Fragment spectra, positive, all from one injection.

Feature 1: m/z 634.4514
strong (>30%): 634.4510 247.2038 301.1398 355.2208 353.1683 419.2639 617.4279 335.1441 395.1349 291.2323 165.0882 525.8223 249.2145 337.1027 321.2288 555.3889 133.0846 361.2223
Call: Tentative composition C33H64NO10+. Observed at 479 s.

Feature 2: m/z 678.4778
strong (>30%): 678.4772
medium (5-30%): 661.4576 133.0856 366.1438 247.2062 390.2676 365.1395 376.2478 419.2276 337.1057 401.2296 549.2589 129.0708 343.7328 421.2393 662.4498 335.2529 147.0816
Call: Tentative composition C35H68NO11+. Estimated probability 0.51. Observed at 483 s.
Annotated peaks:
m/z 129.0708 C10H9+
m/z 133.0856 C6H13O3+
m/z 147.0816 C10H11O+
m/z 247.2062 C17H27O+
m/z 419.2276 C20H35O9+
m/z 661.4576 C35H65O11+ (NH3 lost)
m/z 662.4498 C34H64NO11+ (CH4 lost)
m/z 678.4772 C35H68NO11+ (precursor)

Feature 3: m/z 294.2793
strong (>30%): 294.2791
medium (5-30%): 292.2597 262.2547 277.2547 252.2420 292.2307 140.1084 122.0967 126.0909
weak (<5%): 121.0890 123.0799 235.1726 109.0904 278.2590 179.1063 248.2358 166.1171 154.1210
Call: Tentative composition C19H36NO+. Observed at 497 s.

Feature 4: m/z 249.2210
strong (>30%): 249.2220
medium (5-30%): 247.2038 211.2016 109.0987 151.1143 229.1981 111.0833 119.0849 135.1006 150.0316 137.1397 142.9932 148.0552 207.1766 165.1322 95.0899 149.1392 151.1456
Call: Tentative composition C17H29O+. Observed at 526 s.

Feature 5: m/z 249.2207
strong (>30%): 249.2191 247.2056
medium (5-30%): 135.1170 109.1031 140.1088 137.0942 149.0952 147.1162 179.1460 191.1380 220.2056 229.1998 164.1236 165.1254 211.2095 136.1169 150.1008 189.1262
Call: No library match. Formula: undetermined. By mass alone: 135.1170 C10H15+. Observed at 527 s.

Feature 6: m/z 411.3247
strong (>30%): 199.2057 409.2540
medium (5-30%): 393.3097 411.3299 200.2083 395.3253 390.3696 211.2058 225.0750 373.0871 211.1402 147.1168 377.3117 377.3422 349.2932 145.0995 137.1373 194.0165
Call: Tentative composition C28H43O2+. Observed at 536 s.

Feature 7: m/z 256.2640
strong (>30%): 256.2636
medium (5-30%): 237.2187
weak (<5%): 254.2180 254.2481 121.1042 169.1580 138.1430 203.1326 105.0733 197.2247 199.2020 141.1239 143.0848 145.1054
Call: Tentative composition C16H34NO+. This scan alone may not settle the call. Observed at 540 s.

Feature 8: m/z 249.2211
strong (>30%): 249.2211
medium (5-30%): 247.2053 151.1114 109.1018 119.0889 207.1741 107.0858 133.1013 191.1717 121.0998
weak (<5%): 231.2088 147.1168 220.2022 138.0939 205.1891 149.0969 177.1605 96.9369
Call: Ion formula C17H29O+; adduct and structure open. Observed at 540 s.

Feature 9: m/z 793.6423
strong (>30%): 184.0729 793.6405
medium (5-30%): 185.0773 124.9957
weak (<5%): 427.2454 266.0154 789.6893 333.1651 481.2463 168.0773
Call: C43H90N2O8P+; most likely C43H86NO8P as [M+NH4]+. No structure assigned. Likely class: Glycerophospholipids. Estimated probability 0.90. Observed at 540 s.
Annotated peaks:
m/z 184.0729 C5H15NO4P+
m/z 793.6405 C43H90N2O8P+ (precursor)

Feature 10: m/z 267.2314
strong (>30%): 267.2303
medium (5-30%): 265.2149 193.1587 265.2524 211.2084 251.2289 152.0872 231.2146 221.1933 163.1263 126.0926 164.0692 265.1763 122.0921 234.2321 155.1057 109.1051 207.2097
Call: Tentative composition C17H31O2+. Observed at 541 s.

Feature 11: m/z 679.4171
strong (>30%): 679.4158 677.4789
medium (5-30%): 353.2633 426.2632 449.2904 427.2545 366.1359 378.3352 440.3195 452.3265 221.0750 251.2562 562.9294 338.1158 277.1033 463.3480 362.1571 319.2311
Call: Tentative composition C39H60NaO8+. This scan alone may not settle the call. Observed at 547 s.

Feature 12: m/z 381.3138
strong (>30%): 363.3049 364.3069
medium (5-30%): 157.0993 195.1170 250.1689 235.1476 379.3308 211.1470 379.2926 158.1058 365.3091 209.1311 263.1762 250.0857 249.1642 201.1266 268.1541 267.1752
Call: Tentative composition C27H41O+. This scan alone may not settle the call. Estimated probability 0.73. Observed at 548 s.
Annotated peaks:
m/z 195.1170 C15H15+ (C12H26O lost)
m/z 201.1266 C14H17O+ (C13H24 lost)
m/z 209.1311 C16H17+ (C11H24O lost)
m/z 211.1470 C16H19+ (C11H22O lost)
m/z 267.1752 C19H23O+ (C8H18 lost)
m/z 363.3049 C27H39+ (H2O lost)
Structure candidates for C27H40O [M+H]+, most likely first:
CC(=CCCC(C)C1CCC2C3=CC=C4CCCCC4(C)C3=CCC21C)CO: 9%
CC(C)CC=CC(C)C1CCC2C3=CC=C4CC(O)CCC4(C)C3=CCC21C: 6%
CC(CO)CC=CC(C)C1CCC2C3=CC=C4CCCCC4(C)C3=CCC21C: 5%
CCC(C)C=CC(C)C1CCC2C3=CC=C4CC(O)CCC4(C)C3=CCC21C: 4%
none of these: 76%

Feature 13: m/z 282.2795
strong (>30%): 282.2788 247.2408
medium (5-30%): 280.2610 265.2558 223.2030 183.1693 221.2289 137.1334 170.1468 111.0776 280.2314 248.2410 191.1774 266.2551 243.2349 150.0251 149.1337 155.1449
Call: A weak lead: FA 18:1 amide, C18H35NO, [M+H]+. Observed at 549 s.

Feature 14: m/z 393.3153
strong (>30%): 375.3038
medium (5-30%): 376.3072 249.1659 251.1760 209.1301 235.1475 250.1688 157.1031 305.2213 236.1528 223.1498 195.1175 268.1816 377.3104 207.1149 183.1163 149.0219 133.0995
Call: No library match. Tentative formulas, best first: C28H41O+ 0.92. Assuming C28H41O+: peaks explained: 375.3038 C28H39+, 249.1659 C19H21+, 235.1475 C18H19+, 223.1498 C17H19+, 195.1175 C15H15+, 183.1163 C14H15+. Neutral losses: H2O to 375.3038. Observed at 549 s.

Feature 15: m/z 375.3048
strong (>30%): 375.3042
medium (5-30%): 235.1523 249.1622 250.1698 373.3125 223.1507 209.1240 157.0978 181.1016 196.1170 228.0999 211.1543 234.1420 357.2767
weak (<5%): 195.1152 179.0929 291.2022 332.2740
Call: Ion formula C28H39+; adduct and structure open. This ion alone may not settle the call. Observed at 549 s.

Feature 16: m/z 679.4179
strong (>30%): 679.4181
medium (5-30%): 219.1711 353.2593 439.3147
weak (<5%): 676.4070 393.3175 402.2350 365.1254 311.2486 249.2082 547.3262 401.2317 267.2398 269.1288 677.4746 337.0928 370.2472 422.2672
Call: C39H60NaO8+; most likely C39H60O8 as [M+Na]+. No structure assigned. Estimated probability 0.74. Observed at 549 s.
Annotated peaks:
m/z 219.1711 C13H24NaO+
m/z 249.2082 C13H29O4+
m/z 365.1254 C18H21O8+
m/z 393.3175 C28H41O+
m/z 679.4181 C39H60NaO8+ (precursor)
Structure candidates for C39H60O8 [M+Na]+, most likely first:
CC(C)(C)c1cc(CCC(=O)OCC(CO)(CO)COC(=O)CCc2cc(C(C)(C)C)c(O)c(C(C)(C)C)c2)cc(C(C)(C)C)c1O: 44%
none of these: 56%

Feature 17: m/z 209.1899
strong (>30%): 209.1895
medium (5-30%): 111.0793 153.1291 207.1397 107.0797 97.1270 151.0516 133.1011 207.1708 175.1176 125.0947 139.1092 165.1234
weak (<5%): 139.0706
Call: Tentative composition C14H25O+. Observed at 551 s.

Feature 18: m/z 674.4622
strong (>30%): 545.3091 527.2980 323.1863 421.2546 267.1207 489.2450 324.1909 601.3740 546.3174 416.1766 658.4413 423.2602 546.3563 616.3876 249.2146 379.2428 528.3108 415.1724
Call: Tentative composition C39H64NO8+. This scan alone may not settle the call. Observed at 551 s.

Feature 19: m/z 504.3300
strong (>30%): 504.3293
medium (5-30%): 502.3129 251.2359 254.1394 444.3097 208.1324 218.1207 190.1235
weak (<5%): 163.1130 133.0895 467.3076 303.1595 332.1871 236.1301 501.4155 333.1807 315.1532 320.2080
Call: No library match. Formula: undetermined. Neutral losses: C2H4O2 to 444.3097. By mass alone: 163.1130 C11H15O+. Observed at 566 s.

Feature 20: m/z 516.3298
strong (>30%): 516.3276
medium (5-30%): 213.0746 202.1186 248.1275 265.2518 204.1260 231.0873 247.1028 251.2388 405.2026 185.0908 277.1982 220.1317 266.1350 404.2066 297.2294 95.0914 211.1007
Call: C28H47NNaO6+; most likely C28H47NO6 as [M+Na]+. No structure assigned. This scan alone may not settle the call. Estimated probability 0.84. Observed at 569 s.
Annotated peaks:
m/z 220.1317 C11H19NNaO2+
m/z 231.0873 C10H15O6+
m/z 251.2388 C17H31O+
m/z 266.1350 C12H21NNaO4+
m/z 404.2066 C20H31NNaO6+ (C8H16 lost)
m/z 516.3276 C28H47NNaO6+ (precursor)

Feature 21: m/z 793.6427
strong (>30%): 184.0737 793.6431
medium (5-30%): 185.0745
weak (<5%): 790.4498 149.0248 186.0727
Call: C43H90N2O8P+; most likely C43H86NO8P as [M+NH4]+. No structure assigned. Likely class: Glycerophospholipids. Estimated probability 0.88. Observed at 570 s.
Annotated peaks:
m/z 184.0737 C5H15NO4P+
m/z 793.6431 C43H90N2O8P+ (precursor)

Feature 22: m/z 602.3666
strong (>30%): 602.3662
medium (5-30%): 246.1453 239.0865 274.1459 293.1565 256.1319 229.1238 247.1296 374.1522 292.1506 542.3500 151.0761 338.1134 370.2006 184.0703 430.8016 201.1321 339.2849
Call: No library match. Formula: undetermined. Neutral losses: C2H4O2 to 542.3500. Observed at 571 s.

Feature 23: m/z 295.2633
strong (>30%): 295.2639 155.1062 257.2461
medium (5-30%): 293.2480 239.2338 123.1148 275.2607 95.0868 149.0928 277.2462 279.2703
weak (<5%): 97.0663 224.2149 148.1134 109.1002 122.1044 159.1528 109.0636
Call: C19H35O2+; most likely C19H34O2 as [M+H]+. No structure assigned. Estimated probability 0.83. Observed at 577 s.
Annotated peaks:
m/z 95.0868 C7H11+
m/z 97.0663 C6H9O+ (C13H26O lost)
m/z 109.1002 C8H13+ (C11H22O2 lost)
m/z 155.1062 C9H15O2+ (C10H20 lost)
m/z 257.2461 C16H33O2+ (C3H2 lost)
m/z 295.2639 C19H35O2+ (precursor)
Structure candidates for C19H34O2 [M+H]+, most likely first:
Sterculic acid, CCCCCCCCC1=C(CCCCCCCC(=O)O)C1: 7%
none of these: 93%

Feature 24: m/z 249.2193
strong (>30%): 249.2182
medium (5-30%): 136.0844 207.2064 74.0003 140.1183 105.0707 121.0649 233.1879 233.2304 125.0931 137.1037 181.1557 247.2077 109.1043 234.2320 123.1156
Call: Tentative composition C15H30NaO+. This ion alone may not settle the call. Observed at 583 s.

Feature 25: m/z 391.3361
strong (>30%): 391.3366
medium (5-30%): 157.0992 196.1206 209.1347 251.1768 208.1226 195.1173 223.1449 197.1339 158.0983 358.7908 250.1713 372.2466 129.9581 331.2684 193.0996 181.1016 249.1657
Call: Ion formula C29H43+; adduct and structure open. This ion alone may not settle the call. Observed at 586 s.

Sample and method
Organism or sample type: Tunicata
Instrument: Bruker Maxis qTOF
Preparation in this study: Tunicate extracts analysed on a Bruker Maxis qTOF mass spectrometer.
Setting: South Africa marine collection
Material: tunicate extract
Method: Bruker Maxis qTOF
Study: South African Tunicate Collection
Tags: Tunicates
